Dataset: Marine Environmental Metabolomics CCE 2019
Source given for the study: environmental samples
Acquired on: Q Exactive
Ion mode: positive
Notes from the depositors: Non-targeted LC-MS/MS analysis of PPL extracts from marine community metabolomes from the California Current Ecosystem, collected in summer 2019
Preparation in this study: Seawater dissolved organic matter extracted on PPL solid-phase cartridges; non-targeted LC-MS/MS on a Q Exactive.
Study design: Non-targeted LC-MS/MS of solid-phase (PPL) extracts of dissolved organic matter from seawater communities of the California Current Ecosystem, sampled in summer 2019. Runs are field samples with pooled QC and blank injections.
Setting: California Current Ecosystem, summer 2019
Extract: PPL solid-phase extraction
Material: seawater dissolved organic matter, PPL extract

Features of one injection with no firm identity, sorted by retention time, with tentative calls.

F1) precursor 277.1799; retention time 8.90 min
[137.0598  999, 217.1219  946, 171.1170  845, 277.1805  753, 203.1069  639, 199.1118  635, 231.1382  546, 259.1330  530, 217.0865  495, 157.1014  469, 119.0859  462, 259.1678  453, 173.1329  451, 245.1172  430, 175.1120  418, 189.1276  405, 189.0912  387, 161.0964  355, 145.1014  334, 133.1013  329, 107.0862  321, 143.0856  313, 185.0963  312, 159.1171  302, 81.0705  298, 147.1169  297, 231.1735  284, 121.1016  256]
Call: Composition C17H25O3+; not identified further. This scan alone may not settle the call. (p = 0.98).
Peak assignments: 81.0705 C6H9+; 107.0862 C8H11+; 119.0859 C9H11+; 121.1016 C9H13+; 133.1013 C10H13+; 137.0598 C8H9O2+; 143.0856 C11H11+; 145.1014 C11H13+; 147.1169 C11H15+; 157.1014 C12H13+; 159.1171 C12H15+; 161.0964 C11H13O+; 171.1170 C13H15+; 173.1329 C13H17+; 175.1120 C12H15O+; 189.0912 C12H13O2+ (loss of C5H12O); 189.1276 C13H17O+ (loss of C4H8O2); 199.1118 C14H15O+ (loss of C3H10O2); 203.1069 C13H15O2+ (loss of C4H10O); 231.1382 C15H19O2+ (loss of C2H6O); 277.1805 precursor

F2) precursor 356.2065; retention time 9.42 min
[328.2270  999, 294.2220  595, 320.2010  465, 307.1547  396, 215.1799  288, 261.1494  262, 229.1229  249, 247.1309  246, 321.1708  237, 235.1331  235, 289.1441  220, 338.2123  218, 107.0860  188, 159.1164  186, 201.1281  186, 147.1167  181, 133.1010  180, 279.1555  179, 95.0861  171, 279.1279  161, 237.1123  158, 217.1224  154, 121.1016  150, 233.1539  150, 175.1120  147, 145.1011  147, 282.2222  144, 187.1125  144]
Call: Ion formula probably C18H30NO6+. The call may need more than this one scan. (p = 0.58).
Peak assignments: 95.0861 C7H11+; 107.0860 C8H11+; 121.1016 C9H13+; 133.1010 C10H13+; 145.1011 C11H13+; 147.1167 C11H15+; 159.1164 C12H15+; 175.1120 C12H15O+; 187.1125 C13H15O+; 215.1799 C16H23+; 229.1229 C15H17O2+; 233.1539 C15H21O2+; 235.1331 C14H19O3+; 237.1123 C13H17O4+; 261.1494 C16H21O3+ (loss of C2H9NO3); 289.1441 C17H21O4+ (loss of CH9NO2); 307.1547 C17H23O5+ (loss of CH7NO); 321.1708 C18H25O5+ (loss of H2O + NH3)

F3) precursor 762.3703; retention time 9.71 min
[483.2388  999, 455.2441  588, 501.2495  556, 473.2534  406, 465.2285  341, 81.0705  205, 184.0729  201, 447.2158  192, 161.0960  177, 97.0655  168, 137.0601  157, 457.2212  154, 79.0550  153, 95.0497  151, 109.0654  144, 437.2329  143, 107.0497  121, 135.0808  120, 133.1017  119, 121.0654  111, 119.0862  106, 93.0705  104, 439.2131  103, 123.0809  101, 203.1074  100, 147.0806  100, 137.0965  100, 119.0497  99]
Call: Small ions: 137.0965 C9H13O+, 135.0808 C9H11O+, 133.1017 C10H13+, 123.0809 C8H11O+, 121.0654 C8H9O+, 119.0862 C9H11+, 109.0654 C7H9O+, 107.0497 C7H7O+, 97.0655 C6H9O+, 95.0497 C6H7O+, 93.0705 C7H9+, 81.0705 C6H9+, 79.0550 C6H7+. No confident formula. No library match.

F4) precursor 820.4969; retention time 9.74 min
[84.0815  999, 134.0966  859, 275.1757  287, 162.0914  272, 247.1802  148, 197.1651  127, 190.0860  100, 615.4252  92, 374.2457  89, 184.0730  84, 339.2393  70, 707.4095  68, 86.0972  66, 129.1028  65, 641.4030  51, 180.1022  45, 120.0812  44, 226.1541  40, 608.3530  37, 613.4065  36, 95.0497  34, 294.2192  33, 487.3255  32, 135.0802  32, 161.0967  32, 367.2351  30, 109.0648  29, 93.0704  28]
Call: Ion formula probably C44H66N7O8+. (p = 0.53).
Peak assignments: 84.0815 C5H10N+; 86.0972 C5H12N+; 120.0812 C8H10N+; 129.1028 C6H13N2O+; 134.0966 C9H12N+; 162.0914 C10H12NO+; 180.1022 C10H14NO2+; 184.0730 C7H10N3O3+; 197.1651 C11H21N2O+; 247.1802 C13H21N5+•; 275.1757 C16H23N2O2+; 374.2457 C21H32N3O3+; 615.4252 C33H55N6O5+; 641.4030 C34H53N6O6+

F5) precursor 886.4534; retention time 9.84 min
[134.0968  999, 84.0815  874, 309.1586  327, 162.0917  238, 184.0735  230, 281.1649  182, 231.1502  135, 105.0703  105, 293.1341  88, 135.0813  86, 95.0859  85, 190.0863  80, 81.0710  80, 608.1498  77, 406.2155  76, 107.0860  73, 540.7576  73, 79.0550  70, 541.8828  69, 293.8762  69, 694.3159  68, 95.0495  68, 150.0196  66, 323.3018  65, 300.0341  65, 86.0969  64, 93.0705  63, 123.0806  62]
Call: Small ions: 135.0813 C9H11O+, 134.0968 C9H12N+, 123.0806 C8H11O+, 107.0860 C8H11+, 105.0703 C8H9+, 95.0859 C7H11+, 95.0495 C6H7O+, 93.0705 C7H9+, 86.0969 C5H12N+, 84.0815 C5H10N+, 79.0550 C6H7+. No confident formula. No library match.

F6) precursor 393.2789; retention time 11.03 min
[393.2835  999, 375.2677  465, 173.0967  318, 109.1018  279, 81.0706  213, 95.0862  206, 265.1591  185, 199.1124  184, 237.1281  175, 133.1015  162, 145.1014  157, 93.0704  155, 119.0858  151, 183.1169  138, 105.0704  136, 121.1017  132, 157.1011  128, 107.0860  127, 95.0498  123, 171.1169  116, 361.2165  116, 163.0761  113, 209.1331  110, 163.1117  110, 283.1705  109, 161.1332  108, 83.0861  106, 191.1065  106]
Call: Small ions: 171.1169 C13H15+, 161.1332 C12H17+, 145.1014 C11H13+, 133.1015 C10H13+, 121.1017 C9H13+, 119.0858 C9H11+, 109.1018 C8H13+, 107.0860 C8H11+, 105.0704 C8H9+, 95.0862 C7H11+, 95.0498 C6H7O+, 93.0704 C7H9+, 83.0861 C6H11+, 81.0706 C6H9+. No confident formula. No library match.

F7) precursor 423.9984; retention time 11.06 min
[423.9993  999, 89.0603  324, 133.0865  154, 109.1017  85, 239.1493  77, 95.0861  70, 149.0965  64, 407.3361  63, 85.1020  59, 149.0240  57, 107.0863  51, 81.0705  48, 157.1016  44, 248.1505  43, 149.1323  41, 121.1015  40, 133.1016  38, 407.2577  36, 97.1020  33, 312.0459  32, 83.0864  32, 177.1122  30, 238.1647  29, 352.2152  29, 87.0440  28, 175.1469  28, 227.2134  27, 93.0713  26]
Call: Small ions: 157.1016 C12H13+, 149.0965 C10H13O+, 133.1016 C10H13+, 133.0865 C6H13O3+, 121.1015 C9H13+, 109.1017 C8H13+, 107.0863 C8H11+, 97.1020 C7H13+, 95.0861 C7H11+, 89.0603 C4H9O2+, 87.0440 C4H7O2+, 85.1020 C6H13+, 83.0864 C6H11+, 81.0705 C6H9+. No confident formula. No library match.

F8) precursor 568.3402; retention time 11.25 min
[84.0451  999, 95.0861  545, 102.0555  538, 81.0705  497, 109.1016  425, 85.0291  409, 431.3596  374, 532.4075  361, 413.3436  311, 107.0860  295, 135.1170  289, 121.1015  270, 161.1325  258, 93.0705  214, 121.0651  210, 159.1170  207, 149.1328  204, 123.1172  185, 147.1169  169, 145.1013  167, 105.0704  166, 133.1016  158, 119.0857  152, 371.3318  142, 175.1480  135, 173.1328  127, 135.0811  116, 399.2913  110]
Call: C32H51KNO5+; most likely C32H51NO5 as [M+K]+. No structure assigned. Another ion of the same compound would help confirm this. (p = 0.77).
Peak assignments: 81.0705 C6H9+; 84.0451 C4H6NO+; 85.0291 C4H5O2+; 93.0705 C7H9+; 95.0861 C7H11+; 102.0555 C4H8NO2+; 105.0704 C8H9+; 107.0860 C8H11+; 109.1016 C8H13+; 119.0857 C9H11+; 121.0651 C8H9O+; 121.1015 C9H13+; 123.1172 C9H15+; 133.1016 C10H13+; 135.0811 C9H11O+; 135.1170 C10H15+; 145.1013 C11H13+; 147.1169 C11H15+; 149.1328 C11H17+; 159.1170 C12H15+; 161.1325 C12H17+; 173.1328 C13H17+; 175.1480 C13H19+; 371.3318 C26H43O+; 399.2913 C26H39O3+; 413.3436 C28H45O2+

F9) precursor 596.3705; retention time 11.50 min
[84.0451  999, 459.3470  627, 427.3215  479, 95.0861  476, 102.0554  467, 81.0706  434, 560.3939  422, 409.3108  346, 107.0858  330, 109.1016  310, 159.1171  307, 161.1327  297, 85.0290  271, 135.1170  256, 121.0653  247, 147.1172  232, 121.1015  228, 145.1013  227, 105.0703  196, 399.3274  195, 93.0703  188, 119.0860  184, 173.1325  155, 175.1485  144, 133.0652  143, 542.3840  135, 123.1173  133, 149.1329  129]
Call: Ion formula probably C34H55KNO5+. Another ion of the same compound would help confirm this. (p = 0.78).
Peak assignments: 81.0706 C6H9+; 84.0451 C4H6NO+; 85.0290 C4H5O2+; 93.0703 C7H9+; 95.0861 C7H11+; 102.0554 C4H8NO2+; 105.0703 C8H9+; 107.0858 C8H11+; 109.1016 C8H13+; 119.0860 C9H11+; 121.0653 C8H9O+; 121.1015 C9H13+; 123.1173 C9H15+; 133.0652 C9H9O+; 135.1170 C10H15+; 145.1013 C11H13+; 147.1172 C11H15+; 149.1329 C11H17+; 159.1171 C12H15+; 161.1327 C12H17+; 173.1325 C13H17+; 175.1485 C13H19+; 399.3274 C27H43O2+; 459.3470 C29H47O4+; 542.3840 C33H52NO5+ (loss of CH3K)

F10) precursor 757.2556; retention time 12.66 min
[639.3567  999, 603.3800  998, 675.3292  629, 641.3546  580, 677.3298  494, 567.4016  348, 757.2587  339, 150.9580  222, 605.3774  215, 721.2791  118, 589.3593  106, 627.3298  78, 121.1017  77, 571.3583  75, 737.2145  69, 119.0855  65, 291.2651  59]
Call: Small ions: 121.1017 C9H13+, 119.0855 C9H11+. No confident formula. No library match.

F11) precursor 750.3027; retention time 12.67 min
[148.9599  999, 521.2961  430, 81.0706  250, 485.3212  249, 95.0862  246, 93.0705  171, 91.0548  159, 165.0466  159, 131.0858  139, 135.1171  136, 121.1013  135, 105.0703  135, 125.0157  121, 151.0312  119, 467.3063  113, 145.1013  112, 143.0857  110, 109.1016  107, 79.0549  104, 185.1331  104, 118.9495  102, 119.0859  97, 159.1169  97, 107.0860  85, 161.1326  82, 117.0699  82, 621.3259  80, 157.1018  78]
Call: Small ions: 161.1326 C12H17+, 159.1169 C12H15+, 157.1018 C12H13+, 145.1013 C11H13+, 143.0857 C11H11+, 135.1171 C10H15+, 131.0858 C10H11+, 121.1013 C9H13+, 119.0859 C9H11+, 117.0699 C9H9+, 109.1016 C8H13+, 107.0860 C8H11+, 105.0703 C8H9+, 95.0862 C7H11+, 93.0705 C7H9+, 91.0548 C7H7+, 81.0706 C6H9+, 79.0549 C6H7+. No confident formula. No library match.

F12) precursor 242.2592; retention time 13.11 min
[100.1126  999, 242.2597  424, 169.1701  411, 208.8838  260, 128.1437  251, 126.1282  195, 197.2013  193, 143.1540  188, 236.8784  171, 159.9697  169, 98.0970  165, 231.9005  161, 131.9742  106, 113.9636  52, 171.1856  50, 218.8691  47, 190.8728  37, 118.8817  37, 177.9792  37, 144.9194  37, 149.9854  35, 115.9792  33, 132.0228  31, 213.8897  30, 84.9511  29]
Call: C14H32N3+; most likely C14H31N3 as [M+H]+. No structure assigned. (p = 0.86).
Peak assignments: 98.0970 C6H12N+; 100.1126 C6H14N+; 126.1282 C8H16N+; 128.1437 C8H18N+; 143.1540 C8H19N2+ (loss of C6H13N); 169.1701 C10H21N2+ (loss of C4H11N); 171.1856 C10H23N2+ (loss of C4H9N); 197.2013 C12H25N2+ (loss of C2H7N); 242.2597 precursor
